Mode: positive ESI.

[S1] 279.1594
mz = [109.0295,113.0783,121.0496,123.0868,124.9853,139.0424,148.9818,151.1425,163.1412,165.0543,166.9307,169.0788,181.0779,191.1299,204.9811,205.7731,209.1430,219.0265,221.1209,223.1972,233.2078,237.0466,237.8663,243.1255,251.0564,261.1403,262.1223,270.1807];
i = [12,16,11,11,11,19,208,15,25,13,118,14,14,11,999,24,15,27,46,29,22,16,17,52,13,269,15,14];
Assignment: Composition C16H23O4+; not identified further. A better scan would help confirm this. Some main peaks are unassigned, so the spectrum may be mixed. Retention 1867 s.

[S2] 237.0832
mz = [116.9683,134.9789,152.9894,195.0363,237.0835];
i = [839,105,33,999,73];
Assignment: Reads as calcium adduct ion (CaC8H21O3S+). Estimated probability 0.93. Retention 1863 s.

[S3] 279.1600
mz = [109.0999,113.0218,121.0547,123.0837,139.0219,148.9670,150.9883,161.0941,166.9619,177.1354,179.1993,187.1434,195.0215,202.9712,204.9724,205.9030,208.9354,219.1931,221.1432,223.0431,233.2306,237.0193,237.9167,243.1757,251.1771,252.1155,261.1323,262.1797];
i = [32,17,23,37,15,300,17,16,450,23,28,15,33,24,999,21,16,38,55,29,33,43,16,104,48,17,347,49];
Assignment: Composition C16H23O4+; not identified further. A better scan would help confirm this. Some main peaks are unassigned, so the spectrum may be mixed. Retention 1809 s.

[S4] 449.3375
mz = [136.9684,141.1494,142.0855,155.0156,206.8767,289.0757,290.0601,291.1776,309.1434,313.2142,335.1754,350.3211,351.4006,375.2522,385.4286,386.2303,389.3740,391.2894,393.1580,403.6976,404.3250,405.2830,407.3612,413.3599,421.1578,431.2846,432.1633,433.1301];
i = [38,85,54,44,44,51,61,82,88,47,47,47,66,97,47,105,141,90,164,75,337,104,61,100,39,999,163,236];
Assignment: Best ion formula, uncertain: C26H45N2O4+. A better scan would help confirm this. Some main peaks are unassigned, so the spectrum may be mixed. Retention 1804 s.

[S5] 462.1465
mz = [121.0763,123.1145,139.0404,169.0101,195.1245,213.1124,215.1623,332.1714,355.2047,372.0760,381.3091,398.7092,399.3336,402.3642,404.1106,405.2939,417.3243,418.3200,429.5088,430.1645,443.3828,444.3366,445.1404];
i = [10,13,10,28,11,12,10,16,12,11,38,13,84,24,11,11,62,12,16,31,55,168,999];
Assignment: Likely siloxane background ion. A better scan would help confirm this. Estimated probability 0.93. Retention 1792 s.

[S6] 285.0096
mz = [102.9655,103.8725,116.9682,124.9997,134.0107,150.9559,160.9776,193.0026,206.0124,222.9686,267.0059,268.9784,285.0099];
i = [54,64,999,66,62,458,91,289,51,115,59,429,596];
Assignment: Likely inorganic or metal-containing ion. Estimated probability 0.80. Retention 1749 s.

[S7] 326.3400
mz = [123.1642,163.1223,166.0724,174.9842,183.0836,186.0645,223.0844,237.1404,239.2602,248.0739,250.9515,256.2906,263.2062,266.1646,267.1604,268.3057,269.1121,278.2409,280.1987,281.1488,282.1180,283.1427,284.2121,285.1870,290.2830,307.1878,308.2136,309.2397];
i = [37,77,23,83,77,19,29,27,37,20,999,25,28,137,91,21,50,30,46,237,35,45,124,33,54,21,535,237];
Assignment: Best ion formula, uncertain: C21H44NO+. A better scan would help confirm this. Some main peaks are unassigned, so the spectrum may be mixed. Retention 1871 s.

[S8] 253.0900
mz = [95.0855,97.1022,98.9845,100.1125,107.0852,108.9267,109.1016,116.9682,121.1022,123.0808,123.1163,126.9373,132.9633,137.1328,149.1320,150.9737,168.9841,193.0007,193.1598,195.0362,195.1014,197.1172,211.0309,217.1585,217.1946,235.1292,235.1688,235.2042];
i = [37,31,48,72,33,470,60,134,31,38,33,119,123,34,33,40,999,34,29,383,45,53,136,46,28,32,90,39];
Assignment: Small ions: 109.1016 C8H13+. Retention 1767 s.

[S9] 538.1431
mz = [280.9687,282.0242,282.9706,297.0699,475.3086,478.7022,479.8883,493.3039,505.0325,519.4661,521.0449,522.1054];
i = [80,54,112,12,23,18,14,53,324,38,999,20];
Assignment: Likely siloxane background ion. A better scan would help confirm this. Estimated probability 0.77. Retention 1767 s.

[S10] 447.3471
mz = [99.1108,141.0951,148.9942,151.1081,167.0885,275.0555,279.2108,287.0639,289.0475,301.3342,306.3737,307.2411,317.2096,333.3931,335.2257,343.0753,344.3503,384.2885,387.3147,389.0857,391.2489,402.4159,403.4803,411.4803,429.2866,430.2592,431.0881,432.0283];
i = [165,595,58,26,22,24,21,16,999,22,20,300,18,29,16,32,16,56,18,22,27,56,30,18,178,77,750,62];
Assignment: Best ion formula, uncertain: C28H47O4+. A better scan would help confirm this. Some main peaks are unassigned, so the spectrum may be mixed. Retention 1865 s.

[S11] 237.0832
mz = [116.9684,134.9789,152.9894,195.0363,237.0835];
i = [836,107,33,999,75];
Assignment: Reads as calcium adduct ion (CaC8H21O3S+). Estimated probability 0.93. Retention 1793 s.

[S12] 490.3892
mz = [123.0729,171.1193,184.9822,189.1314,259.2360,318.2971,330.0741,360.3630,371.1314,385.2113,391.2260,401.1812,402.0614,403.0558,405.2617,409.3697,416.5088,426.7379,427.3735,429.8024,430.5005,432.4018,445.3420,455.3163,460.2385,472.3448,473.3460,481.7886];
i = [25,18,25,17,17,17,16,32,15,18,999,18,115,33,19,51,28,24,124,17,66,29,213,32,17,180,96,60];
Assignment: Best ion formula, uncertain: C30H52NO4+. Some main peaks are unassigned, so the spectrum may be mixed. Retention 1811 s.

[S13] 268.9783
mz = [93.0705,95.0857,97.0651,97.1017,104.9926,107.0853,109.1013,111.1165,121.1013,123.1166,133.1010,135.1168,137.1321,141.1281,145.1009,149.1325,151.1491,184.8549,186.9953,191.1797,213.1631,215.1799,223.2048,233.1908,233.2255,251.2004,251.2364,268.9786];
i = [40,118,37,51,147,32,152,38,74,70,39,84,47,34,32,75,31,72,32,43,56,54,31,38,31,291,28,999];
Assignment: No confident match or formula. Retention 1775 s.

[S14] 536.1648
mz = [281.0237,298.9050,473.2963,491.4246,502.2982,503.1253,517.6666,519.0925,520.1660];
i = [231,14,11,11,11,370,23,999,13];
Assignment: Likely siloxane background ion. A better scan would help confirm this. Estimated probability 0.93. Retention 1758 s.

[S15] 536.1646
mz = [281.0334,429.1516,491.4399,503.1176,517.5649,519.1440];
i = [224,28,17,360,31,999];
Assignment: Likely siloxane background ion. A better scan would help confirm this. Estimated probability 0.93. Retention 1822 s.

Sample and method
Species: Mus musculus
Instrument: LTQ Orbitrap Velos
Time: 4 days
Material: lung
Method: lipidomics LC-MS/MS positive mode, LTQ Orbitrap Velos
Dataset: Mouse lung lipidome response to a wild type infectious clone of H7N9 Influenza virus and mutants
